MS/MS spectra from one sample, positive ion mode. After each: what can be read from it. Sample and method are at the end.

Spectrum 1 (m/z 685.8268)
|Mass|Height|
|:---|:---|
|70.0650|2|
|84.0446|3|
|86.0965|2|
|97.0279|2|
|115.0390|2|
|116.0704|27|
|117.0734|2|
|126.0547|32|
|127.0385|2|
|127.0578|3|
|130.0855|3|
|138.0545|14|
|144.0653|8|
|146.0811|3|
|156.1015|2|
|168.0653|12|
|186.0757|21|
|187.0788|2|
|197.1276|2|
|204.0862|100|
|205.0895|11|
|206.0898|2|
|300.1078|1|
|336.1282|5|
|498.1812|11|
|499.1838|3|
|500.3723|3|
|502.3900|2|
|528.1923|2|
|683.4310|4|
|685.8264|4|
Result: Low-mass fragments fit 168.0653 C8H10NO3+, 144.0653 C6H10NO3+, 126.0547 C6H8NO2+, 116.0704 C5H10NO2+. Eluted at 5.9 min.

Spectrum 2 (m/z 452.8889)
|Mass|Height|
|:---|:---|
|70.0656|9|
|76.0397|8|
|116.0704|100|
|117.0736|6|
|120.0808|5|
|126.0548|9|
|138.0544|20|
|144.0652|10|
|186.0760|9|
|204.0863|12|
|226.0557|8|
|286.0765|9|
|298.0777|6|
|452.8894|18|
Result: Low-mass fragments fit 144.0652 C6H10NO3+, 126.0548 C6H8NO2+, 116.0704 C5H10NO2+, 76.0397 C2H6NO2+, 70.0656 C4H8N+. Eluted at 6.1 min.

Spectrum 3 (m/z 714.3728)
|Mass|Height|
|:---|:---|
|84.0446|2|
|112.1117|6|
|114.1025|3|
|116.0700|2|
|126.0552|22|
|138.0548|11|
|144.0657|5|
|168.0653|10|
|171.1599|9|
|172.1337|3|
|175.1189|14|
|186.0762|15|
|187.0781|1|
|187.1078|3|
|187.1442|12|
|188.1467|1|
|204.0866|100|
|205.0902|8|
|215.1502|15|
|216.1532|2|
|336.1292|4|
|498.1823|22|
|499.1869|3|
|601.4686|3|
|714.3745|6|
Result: Low-mass fragments fit 168.0653 C8H10NO3+, 138.0548 C7H8NO2+, 126.0552 C6H8NO2+, 112.1117 C7H14N+. Eluted at 5.9 min.

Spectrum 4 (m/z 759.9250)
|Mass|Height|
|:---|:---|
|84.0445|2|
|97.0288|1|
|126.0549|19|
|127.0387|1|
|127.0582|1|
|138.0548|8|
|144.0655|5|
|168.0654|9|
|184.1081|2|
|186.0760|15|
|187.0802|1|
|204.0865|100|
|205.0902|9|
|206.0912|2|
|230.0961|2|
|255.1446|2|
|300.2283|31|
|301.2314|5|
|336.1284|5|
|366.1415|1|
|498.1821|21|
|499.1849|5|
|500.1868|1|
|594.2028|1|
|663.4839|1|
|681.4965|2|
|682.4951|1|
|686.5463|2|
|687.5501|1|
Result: Low-mass fragments fit 168.0654 C8H10NO3+, 138.0548 C7H8NO2+, 126.0549 C6H8NO2+. Eluted at 6.0 min.

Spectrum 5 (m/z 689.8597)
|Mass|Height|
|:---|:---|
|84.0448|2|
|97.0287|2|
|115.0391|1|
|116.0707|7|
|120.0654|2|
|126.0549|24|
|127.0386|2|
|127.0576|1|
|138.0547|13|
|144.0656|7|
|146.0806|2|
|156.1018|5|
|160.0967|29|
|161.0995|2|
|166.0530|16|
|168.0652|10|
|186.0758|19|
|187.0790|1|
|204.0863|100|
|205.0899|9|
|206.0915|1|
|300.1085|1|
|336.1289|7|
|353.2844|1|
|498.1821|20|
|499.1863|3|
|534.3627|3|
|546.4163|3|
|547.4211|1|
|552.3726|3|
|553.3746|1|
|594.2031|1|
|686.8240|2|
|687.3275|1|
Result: Formula candidates: C13H16BrCl2KN3O18+, score 0.64. Top candidate: [M+K]+ of C13H16BrCl2N3O18. Assuming C13H16BrCl2KN3O18+: fragment formulas: 204.0863 C8H14NO5+, 186.0758 C8H12NO4+, 168.0652 C8H10NO3+, 160.0967 C7H14NO3+, 156.1018 C8H14NO2+, 144.0656 C6H10NO3+, 138.0547 C7H8NO2+, 126.0549 C6H8NO2+, 116.0707 C5H10NO2+. Eluted at 6.1 min.

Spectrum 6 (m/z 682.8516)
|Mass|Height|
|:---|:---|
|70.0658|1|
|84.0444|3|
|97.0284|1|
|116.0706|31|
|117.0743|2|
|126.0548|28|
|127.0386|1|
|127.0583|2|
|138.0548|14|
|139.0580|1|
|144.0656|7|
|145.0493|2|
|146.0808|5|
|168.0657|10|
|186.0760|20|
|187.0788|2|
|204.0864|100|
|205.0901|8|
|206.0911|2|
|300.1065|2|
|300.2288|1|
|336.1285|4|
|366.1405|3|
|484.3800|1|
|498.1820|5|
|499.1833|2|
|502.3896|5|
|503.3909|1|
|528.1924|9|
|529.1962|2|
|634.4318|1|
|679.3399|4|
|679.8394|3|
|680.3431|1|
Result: Low-mass fragments fit 168.0657 C8H10NO3+, 146.0808 C6H12NO3+, 144.0656 C6H10NO3+, 138.0548 C7H8NO2+, 126.0548 C6H8NO2+, 116.0706 C5H10NO2+. Eluted at 6.0 min.

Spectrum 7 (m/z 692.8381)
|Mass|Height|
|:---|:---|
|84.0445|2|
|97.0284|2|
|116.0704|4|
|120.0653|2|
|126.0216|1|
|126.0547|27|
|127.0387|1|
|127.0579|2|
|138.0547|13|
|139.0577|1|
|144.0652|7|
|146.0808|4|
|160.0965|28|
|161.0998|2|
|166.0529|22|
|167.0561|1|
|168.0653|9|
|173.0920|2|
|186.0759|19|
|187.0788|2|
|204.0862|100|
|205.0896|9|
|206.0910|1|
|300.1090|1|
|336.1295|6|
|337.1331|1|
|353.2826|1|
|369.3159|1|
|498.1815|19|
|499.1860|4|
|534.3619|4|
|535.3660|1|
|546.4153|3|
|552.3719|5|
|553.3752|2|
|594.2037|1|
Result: Low-mass fragments fit 168.0653 C8H10NO3+, 160.0965 C7H14NO3+, 144.0652 C6H10NO3+, 138.0547 C7H8NO2+, 126.0547 C6H8NO2+. Eluted at 6.1 min.

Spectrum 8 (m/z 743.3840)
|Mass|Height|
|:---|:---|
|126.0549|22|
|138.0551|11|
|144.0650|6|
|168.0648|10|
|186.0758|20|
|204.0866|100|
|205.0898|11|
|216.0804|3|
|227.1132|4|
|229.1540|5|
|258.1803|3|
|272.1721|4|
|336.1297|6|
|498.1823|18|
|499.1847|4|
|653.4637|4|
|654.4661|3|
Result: Low-mass fragments fit 144.0650 C6H10NO3+, 138.0551 C7H8NO2+, 126.0549 C6H8NO2+. Eluted at 5.9 min.

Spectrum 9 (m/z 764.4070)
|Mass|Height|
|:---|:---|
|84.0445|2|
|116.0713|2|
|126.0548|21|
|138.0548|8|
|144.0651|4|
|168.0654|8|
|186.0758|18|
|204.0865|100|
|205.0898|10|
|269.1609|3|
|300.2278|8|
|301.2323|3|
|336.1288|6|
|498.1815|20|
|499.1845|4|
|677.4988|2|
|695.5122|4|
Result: Low-mass fragments fit 168.0654 C8H10NO3+, 138.0548 C7H8NO2+, 126.0548 C6H8NO2+. Eluted at 6.0 min.

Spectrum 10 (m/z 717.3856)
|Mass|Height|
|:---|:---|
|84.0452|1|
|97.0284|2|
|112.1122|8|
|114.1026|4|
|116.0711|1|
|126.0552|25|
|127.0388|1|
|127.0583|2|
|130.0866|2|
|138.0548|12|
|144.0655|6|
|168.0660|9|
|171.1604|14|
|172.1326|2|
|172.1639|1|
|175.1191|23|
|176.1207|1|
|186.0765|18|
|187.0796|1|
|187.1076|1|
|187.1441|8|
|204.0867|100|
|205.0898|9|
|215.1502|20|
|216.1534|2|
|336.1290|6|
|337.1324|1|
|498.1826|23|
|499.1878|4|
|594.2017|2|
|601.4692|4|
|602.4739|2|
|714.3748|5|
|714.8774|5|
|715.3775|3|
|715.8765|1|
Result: Low-mass fragments fit 144.0655 C6H10NO3+, 138.0548 C7H8NO2+, 126.0552 C6H8NO2+, 112.1122 C7H14N+. Eluted at 5.9 min.

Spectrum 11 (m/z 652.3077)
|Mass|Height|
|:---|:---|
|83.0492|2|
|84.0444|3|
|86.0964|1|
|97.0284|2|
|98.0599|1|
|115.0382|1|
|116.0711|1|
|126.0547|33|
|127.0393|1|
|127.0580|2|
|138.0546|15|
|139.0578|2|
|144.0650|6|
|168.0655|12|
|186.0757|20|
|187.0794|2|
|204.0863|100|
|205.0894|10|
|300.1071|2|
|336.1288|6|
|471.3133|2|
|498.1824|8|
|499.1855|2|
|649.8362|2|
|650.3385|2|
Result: Low-mass fragments fit 168.0655 C8H10NO3+, 144.0650 C6H10NO3+, 138.0546 C7H8NO2+, 126.0547 C6H8NO2+. Eluted at 6.1 min.

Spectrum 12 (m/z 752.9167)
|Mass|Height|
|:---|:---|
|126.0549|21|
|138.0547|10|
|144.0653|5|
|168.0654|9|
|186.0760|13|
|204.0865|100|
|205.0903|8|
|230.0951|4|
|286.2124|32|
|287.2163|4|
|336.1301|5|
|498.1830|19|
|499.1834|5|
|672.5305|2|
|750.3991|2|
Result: Low-mass fragments fit 168.0654 C8H10NO3+, 144.0653 C6H10NO3+, 138.0547 C7H8NO2+, 126.0549 C6H8NO2+. Eluted at 5.9 min.

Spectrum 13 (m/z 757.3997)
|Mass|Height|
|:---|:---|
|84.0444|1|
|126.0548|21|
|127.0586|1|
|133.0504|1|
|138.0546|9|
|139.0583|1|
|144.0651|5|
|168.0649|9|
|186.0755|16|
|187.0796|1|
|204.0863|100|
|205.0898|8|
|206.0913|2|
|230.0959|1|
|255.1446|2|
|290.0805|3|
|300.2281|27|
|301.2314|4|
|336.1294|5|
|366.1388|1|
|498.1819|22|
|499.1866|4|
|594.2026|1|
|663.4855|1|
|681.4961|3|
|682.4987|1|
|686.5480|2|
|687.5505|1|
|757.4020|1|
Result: Low-mass fragments fit 144.0651 C6H10NO3+, 138.0546 C7H8NO2+, 126.0548 C6H8NO2+. Eluted at 6.0 min.

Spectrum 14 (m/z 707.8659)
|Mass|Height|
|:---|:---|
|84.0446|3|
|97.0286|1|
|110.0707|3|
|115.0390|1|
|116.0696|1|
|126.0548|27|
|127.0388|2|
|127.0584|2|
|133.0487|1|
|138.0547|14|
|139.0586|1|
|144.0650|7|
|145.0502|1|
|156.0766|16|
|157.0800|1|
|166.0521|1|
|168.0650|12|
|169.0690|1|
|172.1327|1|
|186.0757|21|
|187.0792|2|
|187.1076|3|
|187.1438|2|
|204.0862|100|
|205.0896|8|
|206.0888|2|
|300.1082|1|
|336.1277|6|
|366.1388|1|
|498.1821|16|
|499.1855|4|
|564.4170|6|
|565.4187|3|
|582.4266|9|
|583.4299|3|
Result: Low-mass fragments fit 144.0650 C6H10NO3+, 138.0547 C7H8NO2+, 126.0548 C6H8NO2+. Eluted at 5.9 min.

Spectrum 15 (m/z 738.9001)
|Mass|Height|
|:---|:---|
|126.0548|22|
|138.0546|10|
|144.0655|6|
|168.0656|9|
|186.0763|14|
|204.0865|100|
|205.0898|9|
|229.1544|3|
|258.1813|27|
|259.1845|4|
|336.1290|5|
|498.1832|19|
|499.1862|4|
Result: Low-mass fragments fit 168.0656 C8H10NO3+, 144.0655 C6H10NO3+, 138.0546 C7H8NO2+, 126.0548 C6H8NO2+. Eluted at 5.9 min.

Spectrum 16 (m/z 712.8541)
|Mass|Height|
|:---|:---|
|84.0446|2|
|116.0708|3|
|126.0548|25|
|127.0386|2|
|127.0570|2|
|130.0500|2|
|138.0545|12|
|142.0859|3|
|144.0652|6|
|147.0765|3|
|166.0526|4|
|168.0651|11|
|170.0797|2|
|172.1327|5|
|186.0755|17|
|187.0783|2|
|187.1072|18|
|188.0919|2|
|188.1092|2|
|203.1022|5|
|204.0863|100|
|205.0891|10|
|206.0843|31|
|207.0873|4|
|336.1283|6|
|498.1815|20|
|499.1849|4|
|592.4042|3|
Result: Low-mass fragments fit 168.0651 C8H10NO3+, 144.0652 C6H10NO3+, 138.0545 C7H8NO2+, 126.0548 C6H8NO2+. Eluted at 6.1 min.

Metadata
Sample origin: Melophlus (sponge)
Run details: extract: dichloromethane-methanol (1:1); material: frozen sponge tissue; setting: Guam; method: C18 reversed phase, positive ESI, Bruker ImpactII Qq-TOF
Project: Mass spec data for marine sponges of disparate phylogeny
